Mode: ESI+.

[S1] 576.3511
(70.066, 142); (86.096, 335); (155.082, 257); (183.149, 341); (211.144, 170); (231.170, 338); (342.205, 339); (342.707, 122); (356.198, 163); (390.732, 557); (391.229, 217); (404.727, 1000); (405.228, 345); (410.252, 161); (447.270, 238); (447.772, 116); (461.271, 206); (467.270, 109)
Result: Best ion formula, uncertain: C28H46N7O6+. The call may need more than this one scan. Eluted at 273 s.
Fragment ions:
  70.066 C4H8N+
  86.096 C5H12N+
  155.082 C7H11N2O2+
  183.149 C10H19N2O+
  211.144 C11H19N2O2+
  231.170 C11H23N2O3+
  342.205 C21H28NO3+
  356.198 C22H28O4+•
  391.229 C15H31N6O6+
  410.252 C22H36NO6+
  447.270 C22H35N6O4+

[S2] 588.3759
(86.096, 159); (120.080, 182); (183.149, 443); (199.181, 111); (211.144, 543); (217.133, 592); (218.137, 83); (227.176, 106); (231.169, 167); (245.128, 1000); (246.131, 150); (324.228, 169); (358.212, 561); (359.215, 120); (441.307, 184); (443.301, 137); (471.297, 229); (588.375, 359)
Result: Tentatively CCC(C)C(NC(=O)C1CCCN1C(=O)C(N)Cc1ccccc1)C(=O)NC(CC(C)C)C(=O)NC(C(=O)O)C(C)C or a related isomer (C31H49N5O6, [M+H]+). Eluted at 274 s.
Fragment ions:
  86.096 C5H12N+
  120.080 C8H10N+
  183.149 C10H19N2O+
  211.144 C11H19N2O2+
  217.133 C13H17N2O+
  227.176 C12H23N2O2+
  231.169 C11H23N2O3+
  245.128 C14H17N2O2+
  324.228 C17H30N3O3+
  358.212 C20H28N3O3+
  441.307 C22H41N4O5+
  443.301 C25H39N4O3+
  588.375 C31H50N5O6+ precursor
Ranked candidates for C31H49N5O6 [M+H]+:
  CCC(C)C(NC(=O)C(NC(=O)C1CCCN1C(=O)C(N)Cc1ccccc1)C(C)CC)C(=O)NC(C(=O)O)C(C)C, p=15%
  CCC(C)C(NC(=O)C1CCCN1C(=O)C(N)Cc1ccccc1)C(=O)NC(CC(C)C)C(=O)NC(C(=O)O)C(C)C, p=4%
  not listed, p=81%

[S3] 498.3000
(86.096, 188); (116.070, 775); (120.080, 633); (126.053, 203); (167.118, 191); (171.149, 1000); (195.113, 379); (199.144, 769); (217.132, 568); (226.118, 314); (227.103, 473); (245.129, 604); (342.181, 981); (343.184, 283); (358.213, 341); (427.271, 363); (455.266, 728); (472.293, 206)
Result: Fragments with one fitting formula: 171.149 C9H19N2O+, 120.080 C8H10N+, 116.070 C5H10NO2+, 86.096 C5H12N+. Eluted at 277 s.

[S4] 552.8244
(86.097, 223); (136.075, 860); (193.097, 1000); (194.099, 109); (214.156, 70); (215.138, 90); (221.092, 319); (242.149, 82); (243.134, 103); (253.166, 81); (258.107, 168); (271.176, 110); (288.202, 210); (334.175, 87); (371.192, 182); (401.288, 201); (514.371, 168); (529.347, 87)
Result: Fragments with one fitting formula: 136.075 C8H10NO+, 86.097 C5H12N+. Eluted at 284 s.

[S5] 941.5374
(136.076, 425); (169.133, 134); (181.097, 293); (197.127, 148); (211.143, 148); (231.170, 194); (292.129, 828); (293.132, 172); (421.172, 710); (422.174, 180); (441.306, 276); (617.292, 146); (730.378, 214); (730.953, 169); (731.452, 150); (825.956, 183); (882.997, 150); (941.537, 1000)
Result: Fragments with one fitting formula: 169.133 C9H17N2O+, 136.076 C8H10NO+. Eluted at 292 s.

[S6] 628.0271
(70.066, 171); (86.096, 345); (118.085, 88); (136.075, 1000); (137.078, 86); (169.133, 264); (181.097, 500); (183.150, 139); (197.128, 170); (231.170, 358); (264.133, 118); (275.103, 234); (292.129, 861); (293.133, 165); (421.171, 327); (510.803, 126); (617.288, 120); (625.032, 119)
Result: Fragments with one fitting formula: 136.075 C8H10NO+, 86.096 C5H12N+. Eluted at 292 s.

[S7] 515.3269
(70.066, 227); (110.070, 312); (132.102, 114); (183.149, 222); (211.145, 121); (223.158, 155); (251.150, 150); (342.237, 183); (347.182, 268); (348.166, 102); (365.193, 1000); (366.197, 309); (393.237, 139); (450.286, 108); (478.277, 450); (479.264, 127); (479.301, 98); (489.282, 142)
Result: Fragments with one fitting formula: 132.102 C6H14NO2+. Eluted at 295 s.

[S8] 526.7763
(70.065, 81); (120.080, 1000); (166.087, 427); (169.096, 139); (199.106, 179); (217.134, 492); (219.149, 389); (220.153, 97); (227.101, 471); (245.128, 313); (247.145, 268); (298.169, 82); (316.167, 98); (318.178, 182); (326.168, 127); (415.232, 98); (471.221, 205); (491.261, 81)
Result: Fragments with one fitting formula: 120.080 C8H10N+, 70.065 C4H8N+. Eluted at 296 s.

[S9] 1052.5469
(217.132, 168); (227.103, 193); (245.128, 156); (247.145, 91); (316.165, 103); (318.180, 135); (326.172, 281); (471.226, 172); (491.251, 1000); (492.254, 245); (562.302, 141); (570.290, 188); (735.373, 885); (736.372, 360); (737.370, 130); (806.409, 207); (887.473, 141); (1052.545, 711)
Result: Tentatively CC(NC(=O)C(NC(=O)C(N)Cc1ccccc1)C(C)C)C(=O)N1CCCC1C(=O)NC(Cc1ccccc1)C(=O)N1CCCC1C(=O)NC(CCC(=O)O)C(=O)NC(C(=O)NC(Cc1ccccc1)C(=O)O)C(C)C or a related isomer (C55H73N9O12, [M+H]+). Class: Carboxylic acids and derivatives. Eluted at 297 s.
Fragment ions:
  217.132 C13H17N2O+
  227.103 C11H11N6+
  245.128 C14H17N2O2+
  316.165 C17H22N3O3+
  318.180 C17H24N3O3+
  326.172 C16H20N7O+
  1052.545 C55H74N9O12+ precursor
Ranked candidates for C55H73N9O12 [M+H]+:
  CC(NC(=O)C(NC(=O)C(N)Cc1ccccc1)C(C)C)C(=O)N1CCCC1C(=O)NC(Cc1ccccc1)C(=O)N1CCCC1C(=O)NC(CCC(=O)O)C(=O)NC(C(=O)NC(Cc1ccccc1)C(=O)O)C(C)C, p=67%
  not listed, p=33%

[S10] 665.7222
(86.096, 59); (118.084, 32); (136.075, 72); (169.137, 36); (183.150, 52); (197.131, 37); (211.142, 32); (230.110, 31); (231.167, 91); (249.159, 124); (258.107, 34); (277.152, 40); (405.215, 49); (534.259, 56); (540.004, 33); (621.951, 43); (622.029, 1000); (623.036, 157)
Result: Fragments with one fitting formula: 136.075 C8H10NO+, 86.096 C5H12N+. Eluted at 298 s.

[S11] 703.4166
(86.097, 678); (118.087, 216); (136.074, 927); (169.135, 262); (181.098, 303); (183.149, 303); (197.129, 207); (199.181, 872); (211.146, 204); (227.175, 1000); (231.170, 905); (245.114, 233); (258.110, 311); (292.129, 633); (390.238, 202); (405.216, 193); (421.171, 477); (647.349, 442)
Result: Fragments with one fitting formula: 118.087 C5H12NO2+, 86.097 C5H12N+. Eluted at 304 s.

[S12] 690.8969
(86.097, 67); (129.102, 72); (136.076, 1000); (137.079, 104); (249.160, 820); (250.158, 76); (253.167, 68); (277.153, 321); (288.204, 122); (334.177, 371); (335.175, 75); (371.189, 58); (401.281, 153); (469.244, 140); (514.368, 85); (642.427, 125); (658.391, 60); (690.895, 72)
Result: Fragments with one fitting formula: 136.076 C8H10NO+, 129.102 C6H13N2O+, 86.097 C5H12N+. Eluted at 306 s.

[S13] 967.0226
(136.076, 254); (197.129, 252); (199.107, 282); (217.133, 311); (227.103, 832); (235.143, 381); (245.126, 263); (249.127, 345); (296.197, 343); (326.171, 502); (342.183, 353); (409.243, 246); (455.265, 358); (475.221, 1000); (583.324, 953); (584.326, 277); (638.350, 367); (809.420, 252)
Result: Fragments with one fitting formula: 136.076 C8H10NO+. Eluted at 310 s.

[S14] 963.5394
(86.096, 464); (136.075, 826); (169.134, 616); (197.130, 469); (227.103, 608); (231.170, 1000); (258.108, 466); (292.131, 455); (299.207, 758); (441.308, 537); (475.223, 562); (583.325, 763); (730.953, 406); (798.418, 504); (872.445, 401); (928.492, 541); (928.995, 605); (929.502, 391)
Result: Fragments with one fitting formula: 169.134 C9H17N2O+, 136.075 C8H10NO+, 86.096 C5H12N+. Eluted at 312 s.

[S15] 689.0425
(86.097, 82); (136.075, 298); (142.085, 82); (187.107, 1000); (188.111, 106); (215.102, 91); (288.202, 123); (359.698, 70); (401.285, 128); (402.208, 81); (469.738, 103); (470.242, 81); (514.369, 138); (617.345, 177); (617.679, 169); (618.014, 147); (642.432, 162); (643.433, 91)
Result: Fragments with one fitting formula: 136.075 C8H10NO+, 86.097 C5H12N+. Eluted at 315 s.

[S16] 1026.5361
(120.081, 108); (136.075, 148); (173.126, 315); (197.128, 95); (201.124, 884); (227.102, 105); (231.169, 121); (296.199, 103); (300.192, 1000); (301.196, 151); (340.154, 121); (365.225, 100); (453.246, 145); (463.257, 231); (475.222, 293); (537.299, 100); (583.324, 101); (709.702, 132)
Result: Fragments with one fitting formula: 136.075 C8H10NO+. Eluted at 316 s.

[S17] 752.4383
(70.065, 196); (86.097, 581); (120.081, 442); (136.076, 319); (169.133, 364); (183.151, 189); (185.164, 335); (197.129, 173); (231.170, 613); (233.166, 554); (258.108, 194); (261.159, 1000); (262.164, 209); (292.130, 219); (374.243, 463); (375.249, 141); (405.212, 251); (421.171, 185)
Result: Fragments with one fitting formula: 120.081 C8H10N+, 86.097 C5H12N+, 70.065 C4H8N+. Eluted at 317 s.

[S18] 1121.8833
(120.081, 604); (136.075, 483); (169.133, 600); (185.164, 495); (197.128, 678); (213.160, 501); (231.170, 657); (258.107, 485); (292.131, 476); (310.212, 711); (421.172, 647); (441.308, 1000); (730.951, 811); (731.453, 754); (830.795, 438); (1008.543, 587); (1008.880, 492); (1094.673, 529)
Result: Fragments with one fitting formula: 169.133 C9H17N2O+, 120.081 C8H10N+. Eluted at 317 s.

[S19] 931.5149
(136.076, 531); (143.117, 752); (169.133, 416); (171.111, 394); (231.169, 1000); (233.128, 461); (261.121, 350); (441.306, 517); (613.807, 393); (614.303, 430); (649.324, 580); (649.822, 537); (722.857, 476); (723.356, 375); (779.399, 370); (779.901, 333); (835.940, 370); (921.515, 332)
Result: Fragments with one fitting formula: 169.133 C9H17N2O+, 143.117 C7H15N2O+, 136.076 C8H10NO+. Eluted at 318 s.

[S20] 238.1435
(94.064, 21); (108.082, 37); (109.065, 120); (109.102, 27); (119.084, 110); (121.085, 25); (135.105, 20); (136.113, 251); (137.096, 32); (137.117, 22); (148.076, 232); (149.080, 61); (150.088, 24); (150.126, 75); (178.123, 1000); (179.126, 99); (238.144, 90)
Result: C13H20NO3+; most likely C13H19NO3 as [M+H]+. No structure assigned. Eluted at 325 s.
Fragment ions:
  109.065 C7H9O+
  136.113 C9H14N+
  148.076 C9H10NO+ loss of C4H10O2
  178.123 C11H16NO+ loss of C2H4O2
  238.144 C13H20NO3+ precursor

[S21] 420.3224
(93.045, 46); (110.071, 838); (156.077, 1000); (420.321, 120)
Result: A weak lead: FA 18:1 amide of histidine, C24H41N3O3, [M+H]+. Eluted at 413 s.
Fragment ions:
  93.045 C5H5N2+
  110.071 C5H8N3+
  156.077 C6H10N3O2+
  420.321 C24H42N3O3+ precursor

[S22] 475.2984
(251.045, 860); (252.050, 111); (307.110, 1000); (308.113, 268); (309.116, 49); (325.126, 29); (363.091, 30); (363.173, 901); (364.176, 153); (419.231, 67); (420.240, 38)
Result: C28H44O4P+; most likely C28H43O4P as [M+H]+. No structure assigned. Eluted at 501 s.

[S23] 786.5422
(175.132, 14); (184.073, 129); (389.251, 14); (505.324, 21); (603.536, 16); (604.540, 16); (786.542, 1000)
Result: C46H77NO7P+; most likely C46H76NO7P as [M+H]+. No structure assigned. Class: Glycerophospholipids. Eluted at 605 s.
Fragment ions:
  175.132 C9H19O3+
  184.073 C5H15NO4P+
  603.536 C42H69NO+•
  786.542 C46H77NO7P+ precursor

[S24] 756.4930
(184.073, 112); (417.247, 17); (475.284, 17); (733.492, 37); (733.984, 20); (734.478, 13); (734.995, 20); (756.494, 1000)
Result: Best ion formula, uncertain: C39H76KNO8P+. This ion alone may not settle the call. Eluted at 616 s.

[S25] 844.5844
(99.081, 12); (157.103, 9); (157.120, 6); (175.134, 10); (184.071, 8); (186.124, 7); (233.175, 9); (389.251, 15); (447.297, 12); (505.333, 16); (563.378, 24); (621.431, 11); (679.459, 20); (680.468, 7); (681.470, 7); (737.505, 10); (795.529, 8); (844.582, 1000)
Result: Best ion formula, uncertain: C47H84NNaO8P+. This ion alone may not settle the call. Eluted at 633 s.

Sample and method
Source given for the study: food metagenome
Instrument: maXis
Preparation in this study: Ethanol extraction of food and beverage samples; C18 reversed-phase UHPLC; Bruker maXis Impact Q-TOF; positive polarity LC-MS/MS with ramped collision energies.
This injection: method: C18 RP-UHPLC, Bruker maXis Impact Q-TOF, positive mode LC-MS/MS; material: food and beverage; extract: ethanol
Study: Global Foodomics dataset 3500
Accession: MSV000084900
